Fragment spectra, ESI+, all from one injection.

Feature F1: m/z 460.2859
strong (>30%): 417.2297 [C27H31NO3+•] 460.2855 [C30H38NO3+ (precursor)] 119.0855 [C9H11+] 164.1071 [C10H14NO+]
medium (5-30%): 135.0805 [C9H11O+] 432.2922 312.1959 [C20H26NO2+ (C10H12O lost)] 313.2032 147.0805 [C10H11O+] 418.2399 [C27H32NO3+ (C3H6 lost)] 162.0910 [C10H12NO+] 416.2218 [C27H30NO3+ (C3H8 lost)] 374.1712 402.2072 [C26H28NO3+ (C4H10 lost)] 270.1494 [C17H20NO2+ (C13H18O lost)]
weak (<5%): 255.1384 [C17H19O2+] 311.1893 268.1344 [C17H18NO2+ (C13H20O lost)] 107.0858 [C8H11+]
-> Tentative composition C30H38NO3+. This scan alone may not settle the call. RT = 420 s

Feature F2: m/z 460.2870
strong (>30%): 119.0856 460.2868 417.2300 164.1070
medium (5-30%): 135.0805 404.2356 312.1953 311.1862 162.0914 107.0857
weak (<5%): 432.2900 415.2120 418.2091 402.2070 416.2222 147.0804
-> Fragments with one fitting formula: 164.1070 C10H14NO+, 135.0805 C9H11O+, 119.0856 C9H11+, 107.0857 C8H11+. RT = 418 s

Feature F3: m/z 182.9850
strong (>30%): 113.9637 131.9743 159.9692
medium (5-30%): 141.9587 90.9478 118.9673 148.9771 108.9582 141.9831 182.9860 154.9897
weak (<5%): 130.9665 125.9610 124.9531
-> Likely inorganic or metal-containing ion. RT = 417 s

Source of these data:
Organism: Homo sapiens
Mass spectrometer: Q Exactive
Study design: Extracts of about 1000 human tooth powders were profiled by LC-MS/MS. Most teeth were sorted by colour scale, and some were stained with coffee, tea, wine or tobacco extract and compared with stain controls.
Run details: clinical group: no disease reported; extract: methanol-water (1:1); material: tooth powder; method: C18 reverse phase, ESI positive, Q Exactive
Study: phase2 1000 teeth
